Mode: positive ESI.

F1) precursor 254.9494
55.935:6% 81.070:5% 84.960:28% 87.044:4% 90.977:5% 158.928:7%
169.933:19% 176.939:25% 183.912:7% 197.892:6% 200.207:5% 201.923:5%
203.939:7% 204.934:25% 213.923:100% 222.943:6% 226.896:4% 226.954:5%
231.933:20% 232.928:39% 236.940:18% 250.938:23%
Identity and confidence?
Likely inorganic or metal-containing ion. Retention 397 s.

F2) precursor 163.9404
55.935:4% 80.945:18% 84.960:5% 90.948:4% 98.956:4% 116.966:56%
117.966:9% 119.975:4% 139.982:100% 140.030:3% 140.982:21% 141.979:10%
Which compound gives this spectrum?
Likely inorganic or metal-containing ion. Retention 471 s.

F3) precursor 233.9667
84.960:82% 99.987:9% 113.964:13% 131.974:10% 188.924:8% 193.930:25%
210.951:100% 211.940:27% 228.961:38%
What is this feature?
Likely inorganic or metal-containing ion. Retention 386 s.

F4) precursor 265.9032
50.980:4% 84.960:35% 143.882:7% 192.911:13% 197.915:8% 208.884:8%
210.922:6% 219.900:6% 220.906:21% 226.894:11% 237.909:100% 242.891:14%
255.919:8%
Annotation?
Likely inorganic or metal-containing ion. Retention 404 s.

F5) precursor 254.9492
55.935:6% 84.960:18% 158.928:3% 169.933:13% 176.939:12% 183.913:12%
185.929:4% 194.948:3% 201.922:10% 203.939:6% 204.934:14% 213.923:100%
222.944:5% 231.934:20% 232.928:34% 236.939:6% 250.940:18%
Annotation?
Likely inorganic or metal-containing ion. Retention 473 s.

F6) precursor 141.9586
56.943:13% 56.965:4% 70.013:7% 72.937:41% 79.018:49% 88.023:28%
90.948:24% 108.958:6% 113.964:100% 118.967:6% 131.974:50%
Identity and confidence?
Likely inorganic or metal-containing ion. Retention 384 s.

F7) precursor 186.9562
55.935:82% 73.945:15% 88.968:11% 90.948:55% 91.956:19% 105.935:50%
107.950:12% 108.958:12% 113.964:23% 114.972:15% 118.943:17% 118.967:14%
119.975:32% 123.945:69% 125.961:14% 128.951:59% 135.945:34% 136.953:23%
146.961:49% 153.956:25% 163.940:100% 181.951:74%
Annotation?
Likely inorganic or metal-containing ion. Retention 426 s.

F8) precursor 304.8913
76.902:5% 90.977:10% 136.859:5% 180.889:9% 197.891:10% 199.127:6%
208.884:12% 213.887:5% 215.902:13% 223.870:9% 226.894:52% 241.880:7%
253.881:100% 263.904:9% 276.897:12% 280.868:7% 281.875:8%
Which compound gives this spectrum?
Likely inorganic or metal-containing ion. Retention 485 s.

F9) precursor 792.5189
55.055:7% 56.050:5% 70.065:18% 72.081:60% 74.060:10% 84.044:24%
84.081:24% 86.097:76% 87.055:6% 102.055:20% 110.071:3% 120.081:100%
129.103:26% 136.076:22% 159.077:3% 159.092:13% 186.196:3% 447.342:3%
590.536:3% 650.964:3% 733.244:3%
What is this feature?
A weak lead: FA 18:2 amide of taurine, C20H37NO4S, [2M+NH4]+. Another ion of the same compound would help confirm this. Retention 380 s.
Peak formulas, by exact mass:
  159.092: C10H11N2+
  136.076: C8H10NO+
  129.103: C6H13N2O+
  120.081: C8H10N+
  102.055: C4H8NO2+
  87.055: C3H7N2O+
  86.097: C5H12N+
  84.081: C5H10N+
  84.044: C4H6NO+
  74.060: C3H8NO+
  72.081: C4H10N+
  70.065: C4H8N+
  56.050: C3H6N+
  55.055: C4H7+

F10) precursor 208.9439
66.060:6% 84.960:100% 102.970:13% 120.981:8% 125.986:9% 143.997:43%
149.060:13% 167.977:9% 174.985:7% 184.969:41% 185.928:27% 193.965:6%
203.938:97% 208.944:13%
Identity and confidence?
Likely inorganic or metal-containing ion. Retention 477 s.

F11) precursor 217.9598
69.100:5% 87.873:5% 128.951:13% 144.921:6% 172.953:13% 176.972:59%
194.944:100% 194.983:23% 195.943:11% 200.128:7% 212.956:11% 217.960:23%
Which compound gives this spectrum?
Likely inorganic or metal-containing ion. Retention 430 s.

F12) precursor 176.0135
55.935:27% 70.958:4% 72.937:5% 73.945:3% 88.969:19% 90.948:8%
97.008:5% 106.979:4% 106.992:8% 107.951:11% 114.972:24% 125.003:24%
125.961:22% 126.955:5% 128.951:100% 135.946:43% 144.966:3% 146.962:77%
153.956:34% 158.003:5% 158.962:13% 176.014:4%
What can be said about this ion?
Likely inorganic or metal-containing ion. Retention 408 s.

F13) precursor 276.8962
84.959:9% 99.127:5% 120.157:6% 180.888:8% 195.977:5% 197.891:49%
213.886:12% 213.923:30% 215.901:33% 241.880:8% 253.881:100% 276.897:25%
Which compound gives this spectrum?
Likely inorganic or metal-containing ion. Retention 479 s.

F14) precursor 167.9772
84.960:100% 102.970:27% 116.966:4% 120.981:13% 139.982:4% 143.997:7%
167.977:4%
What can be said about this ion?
Likely inorganic or metal-containing ion. Retention 492 s.

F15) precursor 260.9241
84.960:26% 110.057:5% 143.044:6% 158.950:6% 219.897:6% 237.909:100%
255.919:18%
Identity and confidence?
Likely inorganic or metal-containing ion. Retention 506 s.

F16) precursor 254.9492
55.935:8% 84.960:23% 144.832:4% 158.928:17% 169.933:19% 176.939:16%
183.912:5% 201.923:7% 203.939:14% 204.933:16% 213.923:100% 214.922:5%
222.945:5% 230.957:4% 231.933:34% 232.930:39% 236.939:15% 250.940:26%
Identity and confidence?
Likely inorganic or metal-containing ion. Retention 503 s.

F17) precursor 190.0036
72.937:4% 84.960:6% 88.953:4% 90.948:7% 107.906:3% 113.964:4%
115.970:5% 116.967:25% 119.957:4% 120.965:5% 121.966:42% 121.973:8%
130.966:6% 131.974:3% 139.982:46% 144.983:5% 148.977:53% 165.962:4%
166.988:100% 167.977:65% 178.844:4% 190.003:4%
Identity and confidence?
Likely inorganic or metal-containing ion. Retention 408 s.

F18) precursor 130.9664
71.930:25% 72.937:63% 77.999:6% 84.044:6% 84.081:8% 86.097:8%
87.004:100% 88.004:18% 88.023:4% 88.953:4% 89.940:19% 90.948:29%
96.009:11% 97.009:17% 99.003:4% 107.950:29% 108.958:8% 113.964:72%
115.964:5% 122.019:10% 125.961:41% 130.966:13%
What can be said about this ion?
Probably not a sample metabolite as such: iron adduct ion, FeC2H5NO2+. Retention 425 s.

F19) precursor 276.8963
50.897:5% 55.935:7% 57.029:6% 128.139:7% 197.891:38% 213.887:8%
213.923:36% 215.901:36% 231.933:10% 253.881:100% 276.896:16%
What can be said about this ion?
Likely inorganic or metal-containing ion. Retention 499 s.

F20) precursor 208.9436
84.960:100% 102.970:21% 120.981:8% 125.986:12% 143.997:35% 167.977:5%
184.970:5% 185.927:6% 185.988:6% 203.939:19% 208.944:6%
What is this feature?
Likely inorganic or metal-containing ion. Retention 401 s.

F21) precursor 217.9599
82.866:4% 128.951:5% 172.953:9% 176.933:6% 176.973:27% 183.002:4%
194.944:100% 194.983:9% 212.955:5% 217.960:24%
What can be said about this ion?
Likely inorganic or metal-containing ion. Retention 492 s.

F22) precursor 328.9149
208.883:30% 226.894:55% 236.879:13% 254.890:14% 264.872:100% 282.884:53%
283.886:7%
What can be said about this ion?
Likely inorganic or metal-containing ion. Retention 428 s.
